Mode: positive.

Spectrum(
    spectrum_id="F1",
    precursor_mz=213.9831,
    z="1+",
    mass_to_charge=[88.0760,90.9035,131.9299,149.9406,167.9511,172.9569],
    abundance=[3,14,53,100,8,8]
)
Likely inorganic or metal-containing ion. tR 541 s.

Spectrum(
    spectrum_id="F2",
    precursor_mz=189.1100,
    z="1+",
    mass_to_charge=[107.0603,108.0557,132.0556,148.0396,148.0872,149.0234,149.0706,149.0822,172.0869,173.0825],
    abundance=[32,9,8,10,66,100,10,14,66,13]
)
Unknown. tR 514 s.

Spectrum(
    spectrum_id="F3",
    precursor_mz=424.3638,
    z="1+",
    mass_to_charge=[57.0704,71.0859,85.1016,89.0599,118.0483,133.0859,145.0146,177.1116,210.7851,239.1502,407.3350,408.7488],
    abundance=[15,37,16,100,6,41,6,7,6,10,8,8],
    assignment=["C4H9+","C5H11+","C6H13+","","","","","","","","C22H47O6+ loss of NH3",""]
)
Tentatively Laureth-5, CCCCCCCCCCCCOCCOCCOCCOCCOCCO or a related isomer (C22H46O6, [M+NH4]+). Class: Organooxygen compounds. tR 429 s.
Chance of each structure for C22H46O6 [M+NH4]+: Laureth-5, CCCCCCCCCCCCOCCOCCOCCOCCOCCO, p=0.60 | CCCCCC(C)CCCCCOCCOCCOCCOCCOCCO, p=0.07 | CCCCCCCCC(C)CCOCCOCCOCCOCCOCCO, p=0.06 | CCCCCCC(C)CCCCOCCOCCOCCOCCOCCO, p=0.03 | none of these, p=0.24

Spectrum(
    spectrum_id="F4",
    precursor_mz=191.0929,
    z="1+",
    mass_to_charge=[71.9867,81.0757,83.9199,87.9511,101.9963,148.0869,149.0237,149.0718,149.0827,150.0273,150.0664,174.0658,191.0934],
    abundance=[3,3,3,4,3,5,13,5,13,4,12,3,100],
    assignment=["","","","","","C8H10N3+ loss of HNCO","","C8H9N2O+ loss of CH2N2","C7H9N4+ loss of C2H2O","","C7H8N3O+ loss of C2H3N","C9H8N3O+ loss of NH3","C9H11N4O+ (precursor)"]
)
Composition C9H11N4O+; not identified further. This scan alone may not settle the call. tR 575 s.

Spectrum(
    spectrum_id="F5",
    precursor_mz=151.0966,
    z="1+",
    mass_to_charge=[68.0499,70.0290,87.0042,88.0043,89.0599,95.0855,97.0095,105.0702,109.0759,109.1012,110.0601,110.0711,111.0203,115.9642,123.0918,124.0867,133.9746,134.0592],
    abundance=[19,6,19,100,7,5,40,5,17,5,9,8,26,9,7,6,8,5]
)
Composition C6H15O4+; not identified further. Much of the strong signal is not assigned to this ion. tR 580 s.

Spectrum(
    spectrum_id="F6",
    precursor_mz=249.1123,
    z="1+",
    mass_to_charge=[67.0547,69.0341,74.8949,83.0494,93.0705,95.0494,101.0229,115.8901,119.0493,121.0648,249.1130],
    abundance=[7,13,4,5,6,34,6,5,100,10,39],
    assignment=["C5H7+ loss of C9H10O4","C4H5O+ loss of C10H12O3","","C5H7O+ loss of C9H10O3","C7H9+ loss of C7H8O4","C6H7O+ loss of C8H10O3","C4H5O3+ loss of C10H12O","","C8H7O+ loss of C6H10O3","C8H9O+ loss of C6H8O3","C14H17O4+ (precursor)"]
)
Composition C14H17O4+; not identified further. This scan alone may not settle the call. tR 369 s.

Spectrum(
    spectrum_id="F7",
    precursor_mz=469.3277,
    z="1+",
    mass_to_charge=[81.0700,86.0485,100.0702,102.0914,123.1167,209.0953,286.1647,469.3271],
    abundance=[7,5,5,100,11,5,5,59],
    assignment=["C6H9+","","","C5H12NO+","C9H15+","C15H13O+","C14H24NO5+ loss of C11H21NO","C25H45N2O6+ (precursor)"]
)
Ion formula probably C25H45N2O6+. tR 209 s.

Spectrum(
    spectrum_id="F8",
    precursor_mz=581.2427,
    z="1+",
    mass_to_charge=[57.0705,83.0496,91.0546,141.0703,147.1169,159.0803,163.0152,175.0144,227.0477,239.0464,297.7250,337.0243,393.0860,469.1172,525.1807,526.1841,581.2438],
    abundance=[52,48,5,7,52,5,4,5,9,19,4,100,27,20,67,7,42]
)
Neutral losses: C4H8 to 525.1807. Ranked ion formulas (unconfirmed): C23H42NaO15+, score 0.34. tR 485 s.

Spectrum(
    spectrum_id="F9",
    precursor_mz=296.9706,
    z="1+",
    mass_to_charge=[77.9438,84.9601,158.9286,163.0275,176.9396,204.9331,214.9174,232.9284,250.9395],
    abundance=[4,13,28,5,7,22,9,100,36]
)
Likely inorganic or metal-containing ion. tR 18 s.

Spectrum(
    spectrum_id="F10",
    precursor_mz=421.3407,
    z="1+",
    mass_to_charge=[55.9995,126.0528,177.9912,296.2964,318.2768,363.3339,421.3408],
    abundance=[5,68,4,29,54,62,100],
    assignment=["","C4H9NNaO2+","","","C19H37NNaO+ loss of C4H9NO2","C21H44N2NaO+ loss of C2H2O2","C23H46N2NaO3+ (precursor)"]
)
Likely pendecamaine, CCCCCCCCCCCCCCCC(=O)NCCC[N+](C)(C)CC(=O)[O-] or a close isomer (C23H46N2O3, [M+Na]+). tR 375 s.
Chance of each structure for C23H46N2O3 [M+Na]+: pendecamaine, CCCCCCCCCCCCCCCC(=O)NCCC[N+](C)(C)CC(=O)[O-], p=0.78 | none of these, p=0.22

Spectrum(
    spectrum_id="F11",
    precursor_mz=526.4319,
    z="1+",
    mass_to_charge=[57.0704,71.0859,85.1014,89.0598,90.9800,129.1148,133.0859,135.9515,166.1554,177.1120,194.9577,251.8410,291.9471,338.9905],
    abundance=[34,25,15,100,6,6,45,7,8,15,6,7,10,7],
    assignment=["C4H9+","C5H11+","C6H13+","","","","","","","","","","",""]
)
Tentatively CCCCCCCCCCCCCOCCOCCOCCOCCOCCOCCOCCO or a related isomer (C27H56O8, [M+NH4]+). Class: Organooxygen compounds. tR 450 s.
Chance of each structure for C27H56O8 [M+NH4]+: CCCCCCCCCCCCCOCCOCCOCCOCCOCCOCCOCCO, p=0.68 | CC(C)CCCCCCCCCCOCCOCCOCCOCCOCCOCCOCCO, p=0.04 | none of these, p=0.28

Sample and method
Source given for the study: C57BL/6N
Instrument: Q Exactive
Extract: methanol-water (1:1)
Latitude and longitude as deposited: 42.06 N, 87.67 W
Time: pre sleep deprivation
Method: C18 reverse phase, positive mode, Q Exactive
Data set: ONR Primary - Stool
MassIVE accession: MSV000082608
